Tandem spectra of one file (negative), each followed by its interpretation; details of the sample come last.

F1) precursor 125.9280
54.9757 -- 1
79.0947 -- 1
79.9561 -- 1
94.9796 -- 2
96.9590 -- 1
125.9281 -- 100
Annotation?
Likely inorganic or metal-containing ion. RT 925 s. CE 30.

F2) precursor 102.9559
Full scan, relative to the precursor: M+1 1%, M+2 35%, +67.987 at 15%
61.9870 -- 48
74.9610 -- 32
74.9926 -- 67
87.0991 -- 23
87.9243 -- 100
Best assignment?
Likely inorganic or metal-containing ion. RT 931 s. CE 30.

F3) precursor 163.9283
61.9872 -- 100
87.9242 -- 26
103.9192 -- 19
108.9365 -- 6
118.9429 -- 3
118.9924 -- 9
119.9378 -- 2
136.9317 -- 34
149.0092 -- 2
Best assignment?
Likely inorganic or metal-containing ion. RT 947 s. CE 30.

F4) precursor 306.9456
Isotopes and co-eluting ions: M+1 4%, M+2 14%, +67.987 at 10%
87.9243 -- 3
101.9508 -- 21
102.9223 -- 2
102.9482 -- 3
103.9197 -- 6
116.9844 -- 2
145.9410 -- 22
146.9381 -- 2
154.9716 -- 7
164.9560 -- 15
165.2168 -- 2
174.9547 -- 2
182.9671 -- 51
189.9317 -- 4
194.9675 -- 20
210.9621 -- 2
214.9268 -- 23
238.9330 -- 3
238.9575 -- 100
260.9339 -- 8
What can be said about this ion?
Likely inorganic or metal-containing ion. RT 941 s. CE 30.

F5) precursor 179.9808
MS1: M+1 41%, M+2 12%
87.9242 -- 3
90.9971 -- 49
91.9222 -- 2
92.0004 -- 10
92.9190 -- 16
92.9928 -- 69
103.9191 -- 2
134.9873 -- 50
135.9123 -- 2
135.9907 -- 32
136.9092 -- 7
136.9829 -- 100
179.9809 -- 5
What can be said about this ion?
Likely inorganic or metal-containing ion. RT 939 s. CE 30.

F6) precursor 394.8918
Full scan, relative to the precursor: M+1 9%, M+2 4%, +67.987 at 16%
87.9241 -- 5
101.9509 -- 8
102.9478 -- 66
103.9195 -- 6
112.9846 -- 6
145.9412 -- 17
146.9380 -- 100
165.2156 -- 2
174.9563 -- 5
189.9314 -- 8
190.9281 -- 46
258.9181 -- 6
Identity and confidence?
Likely inorganic or metal-containing ion. RT 936 s. CE 30.

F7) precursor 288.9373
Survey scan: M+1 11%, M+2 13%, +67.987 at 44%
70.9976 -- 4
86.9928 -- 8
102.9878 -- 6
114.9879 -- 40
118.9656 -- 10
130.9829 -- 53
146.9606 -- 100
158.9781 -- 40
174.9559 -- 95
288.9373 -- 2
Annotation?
Likely inorganic or metal-containing ion. RT 932 s. CE 30.

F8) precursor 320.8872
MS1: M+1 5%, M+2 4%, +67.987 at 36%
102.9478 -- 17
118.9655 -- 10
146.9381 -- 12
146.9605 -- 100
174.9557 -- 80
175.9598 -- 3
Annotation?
Likely inorganic or metal-containing ion. RT 934 s. CE 30.

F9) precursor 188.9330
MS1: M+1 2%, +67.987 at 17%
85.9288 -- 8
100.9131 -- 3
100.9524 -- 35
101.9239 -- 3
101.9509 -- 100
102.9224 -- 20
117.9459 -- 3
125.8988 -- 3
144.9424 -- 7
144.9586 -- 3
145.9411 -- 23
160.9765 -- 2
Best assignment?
Likely inorganic or metal-containing ion. RT 937 s. CE 30.

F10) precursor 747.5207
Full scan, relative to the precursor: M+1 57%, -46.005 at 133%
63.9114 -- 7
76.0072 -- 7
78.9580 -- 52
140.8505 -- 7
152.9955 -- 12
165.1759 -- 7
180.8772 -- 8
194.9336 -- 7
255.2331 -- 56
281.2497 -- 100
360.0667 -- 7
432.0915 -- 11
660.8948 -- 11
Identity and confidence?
Ion formula C40H76O10P-; adduct and structure open. Another ion of the same compound would help confirm this. RT 920 s. CE 30.

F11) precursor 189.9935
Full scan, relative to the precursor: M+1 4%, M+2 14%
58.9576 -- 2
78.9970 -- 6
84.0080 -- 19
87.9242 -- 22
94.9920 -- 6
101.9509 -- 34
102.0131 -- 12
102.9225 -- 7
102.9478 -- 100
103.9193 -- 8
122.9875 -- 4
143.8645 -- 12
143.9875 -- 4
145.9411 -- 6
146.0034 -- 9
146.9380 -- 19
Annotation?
Likely inorganic or metal-containing ion. RT 942 s. CE 30.

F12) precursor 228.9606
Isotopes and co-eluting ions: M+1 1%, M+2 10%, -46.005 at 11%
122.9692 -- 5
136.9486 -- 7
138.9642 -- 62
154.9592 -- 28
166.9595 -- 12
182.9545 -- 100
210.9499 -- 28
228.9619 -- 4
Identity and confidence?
Likely inorganic or metal-containing ion. RT 945 s. CE 30.

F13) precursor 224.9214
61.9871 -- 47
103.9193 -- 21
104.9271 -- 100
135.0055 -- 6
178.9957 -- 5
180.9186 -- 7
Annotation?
Likely inorganic or metal-containing ion. The spectrum may be mixed. RT 959 s. CE 30.

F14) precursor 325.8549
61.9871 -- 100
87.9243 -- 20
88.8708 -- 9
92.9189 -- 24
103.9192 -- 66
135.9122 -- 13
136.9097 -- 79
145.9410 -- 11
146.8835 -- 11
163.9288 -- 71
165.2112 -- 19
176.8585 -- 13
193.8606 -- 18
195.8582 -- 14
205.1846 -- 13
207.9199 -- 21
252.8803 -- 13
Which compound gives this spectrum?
Likely inorganic or metal-containing ion. RT 951 s. CE 30.

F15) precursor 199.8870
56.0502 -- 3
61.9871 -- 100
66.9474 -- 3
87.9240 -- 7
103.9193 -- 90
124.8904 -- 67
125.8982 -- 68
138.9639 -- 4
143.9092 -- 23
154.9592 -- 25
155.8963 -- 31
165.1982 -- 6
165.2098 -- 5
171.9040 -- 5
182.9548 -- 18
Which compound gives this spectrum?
Likely inorganic or metal-containing ion. The spectrum may be mixed. RT 952 s. CE 30.

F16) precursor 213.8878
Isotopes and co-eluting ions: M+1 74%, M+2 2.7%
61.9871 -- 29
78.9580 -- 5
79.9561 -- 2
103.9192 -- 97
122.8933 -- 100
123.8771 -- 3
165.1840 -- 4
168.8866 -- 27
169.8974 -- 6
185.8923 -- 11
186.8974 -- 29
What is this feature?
Likely inorganic or metal-containing ion. RT 973 s. CE 30.

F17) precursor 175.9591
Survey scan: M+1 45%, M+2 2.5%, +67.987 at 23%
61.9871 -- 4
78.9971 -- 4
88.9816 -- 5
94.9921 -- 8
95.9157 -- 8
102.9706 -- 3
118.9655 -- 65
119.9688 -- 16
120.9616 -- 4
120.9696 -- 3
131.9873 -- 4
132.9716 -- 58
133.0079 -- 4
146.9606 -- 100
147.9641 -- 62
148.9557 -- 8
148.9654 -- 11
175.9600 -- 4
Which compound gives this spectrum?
Likely inorganic or metal-containing ion. RT 937 s. CE 30.

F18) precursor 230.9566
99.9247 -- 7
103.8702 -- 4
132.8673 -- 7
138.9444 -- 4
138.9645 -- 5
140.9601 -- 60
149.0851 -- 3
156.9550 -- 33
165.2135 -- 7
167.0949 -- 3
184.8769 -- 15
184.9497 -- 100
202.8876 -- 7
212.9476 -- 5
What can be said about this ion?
Likely inorganic or metal-containing ion. RT 947 s. CE 30.

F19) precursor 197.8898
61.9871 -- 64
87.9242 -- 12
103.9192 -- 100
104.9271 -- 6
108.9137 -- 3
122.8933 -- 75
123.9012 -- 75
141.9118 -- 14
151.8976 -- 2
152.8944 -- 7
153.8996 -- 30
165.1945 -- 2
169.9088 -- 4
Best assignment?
Likely inorganic or metal-containing ion. The spectrum may be mixed. RT 957 s. CE 30.

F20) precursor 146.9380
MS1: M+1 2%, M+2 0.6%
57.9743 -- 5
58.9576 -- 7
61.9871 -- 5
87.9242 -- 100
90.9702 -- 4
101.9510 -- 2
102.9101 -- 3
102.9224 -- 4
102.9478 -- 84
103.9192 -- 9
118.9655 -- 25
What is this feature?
Likely inorganic or metal-containing ion. RT 934 s. CE 30.

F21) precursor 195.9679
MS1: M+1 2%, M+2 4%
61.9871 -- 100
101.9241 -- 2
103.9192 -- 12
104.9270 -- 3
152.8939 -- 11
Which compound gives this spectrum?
Likely inorganic or metal-containing ion. RT 953 s. CE 30.

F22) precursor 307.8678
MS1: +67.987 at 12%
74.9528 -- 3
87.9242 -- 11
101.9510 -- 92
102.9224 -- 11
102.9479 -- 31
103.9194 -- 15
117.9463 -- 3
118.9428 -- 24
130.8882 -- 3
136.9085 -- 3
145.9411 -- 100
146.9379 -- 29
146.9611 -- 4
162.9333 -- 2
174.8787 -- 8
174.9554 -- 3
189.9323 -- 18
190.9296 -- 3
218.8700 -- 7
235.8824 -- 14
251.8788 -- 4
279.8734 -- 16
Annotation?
Likely inorganic or metal-containing ion. RT 934 s. CE 30.

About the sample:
Sample origin: Homo sapiens
MS platform: Thermo Q Exactive Orbitrap
Strain: 5637 bladder cancer cell line
Material: cultured cells
Method: negative mode, reversed phase
Time: 24 h
Treatment: normoxia (control)
Sample metadata: sample source: 5637 cells
Title: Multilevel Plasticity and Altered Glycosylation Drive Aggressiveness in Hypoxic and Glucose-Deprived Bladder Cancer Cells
